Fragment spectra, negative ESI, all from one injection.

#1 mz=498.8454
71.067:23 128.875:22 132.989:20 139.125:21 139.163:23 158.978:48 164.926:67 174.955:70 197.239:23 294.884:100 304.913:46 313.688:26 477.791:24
Reads as inorganic or metal-containing ion. Confidence 0.80. Observed at 708 s. Energy setting: 35.

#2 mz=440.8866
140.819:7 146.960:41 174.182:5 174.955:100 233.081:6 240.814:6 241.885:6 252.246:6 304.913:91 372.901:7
Reads as inorganic or metal-containing ion. A better scan would help confirm this. Confidence 0.78. Observed at 708 s. Energy setting: 35.

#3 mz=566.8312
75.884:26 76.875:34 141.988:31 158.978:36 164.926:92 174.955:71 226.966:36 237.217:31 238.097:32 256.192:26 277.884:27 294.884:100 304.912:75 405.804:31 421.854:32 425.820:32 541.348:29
Reads as inorganic or metal-containing ion. Confidence 0.65. Observed at 704 s. Energy setting: 35.

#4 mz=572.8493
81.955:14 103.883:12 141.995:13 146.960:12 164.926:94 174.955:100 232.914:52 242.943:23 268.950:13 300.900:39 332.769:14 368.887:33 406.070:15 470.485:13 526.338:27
Reads as inorganic or metal-containing ion. Confidence 0.80. Observed at 702 s. Energy setting: 35.

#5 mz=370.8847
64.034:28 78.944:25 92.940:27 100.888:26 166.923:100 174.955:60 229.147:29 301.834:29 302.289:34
Reads as inorganic or metal-containing ion. Confidence 0.65. The spectrum may be mixed. Observed at 704 s. Energy setting: 35.

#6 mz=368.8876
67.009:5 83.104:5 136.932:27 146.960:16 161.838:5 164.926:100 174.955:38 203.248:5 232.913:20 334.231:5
Reads as inorganic or metal-containing ion. Confidence 0.80. The spectrum may be mixed. Observed at 704 s. Energy setting: 35.

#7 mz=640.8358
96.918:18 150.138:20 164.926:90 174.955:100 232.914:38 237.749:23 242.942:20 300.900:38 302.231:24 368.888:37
Reads as inorganic or metal-containing ion. Confidence 0.80. Observed at 705 s. Energy setting: 35.

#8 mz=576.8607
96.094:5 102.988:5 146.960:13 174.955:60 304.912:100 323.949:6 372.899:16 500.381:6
Reads as inorganic or metal-containing ion. Confidence 0.80. Observed at 705 s. Energy setting: 35.

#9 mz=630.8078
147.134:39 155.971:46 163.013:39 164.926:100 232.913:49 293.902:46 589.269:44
Reads as inorganic or metal-containing ion. Confidence 0.65. Observed at 703 s. Energy setting: 35.

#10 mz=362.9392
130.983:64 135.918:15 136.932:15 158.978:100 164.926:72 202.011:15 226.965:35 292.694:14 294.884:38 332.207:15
Reads as inorganic or metal-containing ion. Confidence 0.80. Observed at 706 s. Energy setting: 35.

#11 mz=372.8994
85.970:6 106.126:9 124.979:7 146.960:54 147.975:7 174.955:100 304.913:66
Reads as inorganic or metal-containing ion. Confidence 0.80. Observed at 702 s. Energy setting: 35.

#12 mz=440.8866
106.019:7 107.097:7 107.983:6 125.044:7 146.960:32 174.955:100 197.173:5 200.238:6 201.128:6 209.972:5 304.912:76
Reads as inorganic or metal-containing ion. A better scan would help confirm this. Confidence 0.78. Observed at 704 s. Energy setting: 35.

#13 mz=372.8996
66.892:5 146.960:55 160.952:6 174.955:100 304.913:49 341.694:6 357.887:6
Reads as inorganic or metal-containing ion. Confidence 0.80. Observed at 706 s. Energy setting: 35.

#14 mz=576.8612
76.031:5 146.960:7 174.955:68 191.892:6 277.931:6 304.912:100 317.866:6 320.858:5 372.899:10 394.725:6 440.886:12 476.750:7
Reads as inorganic or metal-containing ion. Confidence 0.80. Observed at 708 s. Energy setting: 35.

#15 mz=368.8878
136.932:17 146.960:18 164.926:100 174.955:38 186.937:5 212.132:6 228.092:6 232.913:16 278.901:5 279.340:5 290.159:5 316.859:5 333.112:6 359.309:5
Reads as inorganic or metal-containing ion. Confidence 0.80. The spectrum may be mixed. Observed at 707 s. Energy setting: 35.

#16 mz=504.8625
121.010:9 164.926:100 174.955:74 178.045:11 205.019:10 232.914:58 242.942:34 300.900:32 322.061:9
Reads as inorganic or metal-containing ion. Confidence 0.80. Observed at 707 s. Energy setting: 35.

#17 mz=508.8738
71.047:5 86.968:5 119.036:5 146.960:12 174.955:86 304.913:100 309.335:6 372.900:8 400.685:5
Reads as inorganic or metal-containing ion. Confidence 0.80. Observed at 704 s. Energy setting: 35.

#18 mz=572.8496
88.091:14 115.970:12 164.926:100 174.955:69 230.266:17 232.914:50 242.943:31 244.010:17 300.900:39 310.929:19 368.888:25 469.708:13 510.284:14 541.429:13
Reads as inorganic or metal-containing ion. Confidence 0.80. Observed at 705 s. Energy setting: 35.

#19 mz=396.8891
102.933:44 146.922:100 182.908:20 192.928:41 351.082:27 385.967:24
Reads as inorganic or metal-containing ion. Confidence 0.80. Observed at 707 s. Energy setting: 35.

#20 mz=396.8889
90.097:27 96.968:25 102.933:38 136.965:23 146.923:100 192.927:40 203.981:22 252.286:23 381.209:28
Reads as inorganic or metal-containing ion. Confidence 0.65. Observed at 702 s. Energy setting: 35.

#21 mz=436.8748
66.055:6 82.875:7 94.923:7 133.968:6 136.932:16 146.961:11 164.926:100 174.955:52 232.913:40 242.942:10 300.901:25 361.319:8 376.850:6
Reads as inorganic or metal-containing ion. Confidence 0.80. Observed at 703 s. Energy setting: 35.

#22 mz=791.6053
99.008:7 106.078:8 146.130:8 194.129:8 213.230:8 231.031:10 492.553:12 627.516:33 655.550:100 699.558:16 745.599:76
Mass differences fit CH2O2 to 745.599. Observed at 703 s. Energy setting: 35.

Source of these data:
Source: Homo sapiens
Instrument: Obitrap ID-X Tribrid
Decomposition stage: Fresh
Material: tibial bone
Clinical group: deceased body donor
Method: HILIC, negative ESI, metabolomics
Time: 2-10 days (fresh, pre-placement)
Title: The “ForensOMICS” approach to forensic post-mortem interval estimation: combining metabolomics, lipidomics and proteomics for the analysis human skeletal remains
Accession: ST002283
